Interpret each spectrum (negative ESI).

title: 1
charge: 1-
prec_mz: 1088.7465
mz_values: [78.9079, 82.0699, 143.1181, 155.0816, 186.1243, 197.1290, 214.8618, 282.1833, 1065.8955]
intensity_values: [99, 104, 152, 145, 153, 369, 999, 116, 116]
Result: Best ion formula, uncertain: C55H98N11O11-. This scan alone may not settle the call. Much of the strong signal is not assigned to this ion. RT = 475 s

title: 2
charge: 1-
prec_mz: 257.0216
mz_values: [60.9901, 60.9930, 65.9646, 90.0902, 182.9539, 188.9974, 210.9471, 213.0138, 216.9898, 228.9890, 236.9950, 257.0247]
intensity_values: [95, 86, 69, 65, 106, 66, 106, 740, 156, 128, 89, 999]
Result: Likely nickel adduct ion: NiC6H16N2O3Cl-. This scan alone may not settle the call. Confidence 0.71. RT = 495 s

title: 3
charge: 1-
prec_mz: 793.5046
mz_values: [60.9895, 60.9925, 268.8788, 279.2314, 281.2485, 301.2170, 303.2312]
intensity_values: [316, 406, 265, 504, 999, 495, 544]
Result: Likely formula C44H75O10P ([M-H]-, ion C44H74O10P-). This scan alone may not settle the call. Confidence 0.75. RT = 480 s.
Peak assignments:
  60.9925 CHO3-
  281.2485 C18H33O2-
  301.2170 C20H29O2-

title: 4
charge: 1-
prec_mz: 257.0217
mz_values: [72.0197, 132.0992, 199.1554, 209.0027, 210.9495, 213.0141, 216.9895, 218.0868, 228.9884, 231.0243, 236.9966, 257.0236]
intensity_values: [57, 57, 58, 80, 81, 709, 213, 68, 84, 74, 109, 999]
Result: Likely nickel adduct ion: NiC6H16N2O3Cl-. This scan alone may not settle the call. Confidence 0.71. RT = 482 s

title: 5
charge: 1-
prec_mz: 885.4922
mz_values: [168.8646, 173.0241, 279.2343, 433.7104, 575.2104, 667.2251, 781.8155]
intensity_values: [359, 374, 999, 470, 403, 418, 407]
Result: Best ion formula, uncertain: C47H75NaO12P-. Another ion of the same compound would help confirm this. RT = 464 s

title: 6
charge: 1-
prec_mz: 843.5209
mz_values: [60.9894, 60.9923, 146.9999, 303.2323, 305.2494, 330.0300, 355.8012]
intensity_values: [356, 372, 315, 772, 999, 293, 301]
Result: Ion formula C48H76O10P-; adduct and structure open. This scan alone may not settle the call. RT = 468 s

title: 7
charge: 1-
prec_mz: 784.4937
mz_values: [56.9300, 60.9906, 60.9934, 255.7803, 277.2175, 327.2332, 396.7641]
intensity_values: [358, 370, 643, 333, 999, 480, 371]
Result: Tentatively the lipid PE 40:9 (C45H72NO8P, [M-H]-). Confidence 0.59. RT = 497 s.
Peak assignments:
  60.9934 CHO3-
  277.2175 C18H29O2-
  327.2332 C22H31O2-

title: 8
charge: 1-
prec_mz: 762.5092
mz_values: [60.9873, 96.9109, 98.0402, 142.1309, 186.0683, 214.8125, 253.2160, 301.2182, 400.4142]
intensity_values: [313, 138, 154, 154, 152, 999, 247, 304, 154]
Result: Best ion formula, uncertain: C43H73NO8P-. Much of the strong signal is not assigned to this ion. RT = 494 s

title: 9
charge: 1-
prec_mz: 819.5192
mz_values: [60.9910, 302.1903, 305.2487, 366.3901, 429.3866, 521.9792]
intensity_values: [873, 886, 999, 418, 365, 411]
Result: Best ion formula, uncertain: C46H76O10P-. Likely class: Glycerophospholipids. Confidence 0.59. RT = 485 s.
Peak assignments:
  302.1903 C19H26O3-•
  305.2487 C20H33O2-

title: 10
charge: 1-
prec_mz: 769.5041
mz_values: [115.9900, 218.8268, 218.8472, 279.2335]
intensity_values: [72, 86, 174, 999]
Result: Likely formula C42H75O10P ([M-H]-, ion C42H74O10P-). Likely class: Glycerophospholipids. Confidence 0.82. RT = 477 s.
Peak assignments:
  279.2335 C18H31O2-

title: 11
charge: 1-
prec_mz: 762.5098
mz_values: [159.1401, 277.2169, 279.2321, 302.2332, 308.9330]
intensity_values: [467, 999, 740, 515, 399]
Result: Best ion formula, uncertain: C43H73NO8P-. RT = 483 s

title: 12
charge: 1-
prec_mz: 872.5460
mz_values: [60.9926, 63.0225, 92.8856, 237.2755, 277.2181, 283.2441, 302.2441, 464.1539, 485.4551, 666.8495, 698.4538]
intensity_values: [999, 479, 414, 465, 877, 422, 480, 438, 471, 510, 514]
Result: Tentatively the lipid PC 40:9 (C48H78NO8P, [M+HCOO]-). RT = 497 s

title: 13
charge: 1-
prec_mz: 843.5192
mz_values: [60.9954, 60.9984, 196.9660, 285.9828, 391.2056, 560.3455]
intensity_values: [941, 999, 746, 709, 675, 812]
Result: Best ion formula, uncertain: C48H76O10P-. This scan alone may not settle the call. Confidence 0.79. RT = 491 s.
Peak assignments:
  391.2056 C22H32O4P-
  560.3455 C36H49O3P-•

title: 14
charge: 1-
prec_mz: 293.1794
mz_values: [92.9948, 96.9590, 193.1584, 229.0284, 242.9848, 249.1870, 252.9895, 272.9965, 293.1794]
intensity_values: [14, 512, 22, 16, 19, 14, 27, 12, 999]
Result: Likely formula C14H30O4S ([M-H]-, ion C14H29O4S-). RT = 482 s

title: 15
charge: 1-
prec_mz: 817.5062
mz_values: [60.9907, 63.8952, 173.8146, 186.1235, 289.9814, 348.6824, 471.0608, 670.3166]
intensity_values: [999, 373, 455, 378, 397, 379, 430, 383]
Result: Best ion formula, uncertain: C46H74O10P-. This scan alone may not settle the call. Much of the strong signal is not assigned to this ion. RT = 477 s

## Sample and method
Organism or sample type: Mus musculus
Acquired on: Thermo Q Exactive HF-X Orbitrap
This injection: material: liver; genotype: wild type; extract: water/methanol/MTBE liquid-liquid partition; method: reversed phase C18 lipidomics, positive/negative switching; strain: C57BL/6J; chromatography: Reversed phase; Acquity BEH C18 (100 x 2.1mm, 1.7um)
Dataset: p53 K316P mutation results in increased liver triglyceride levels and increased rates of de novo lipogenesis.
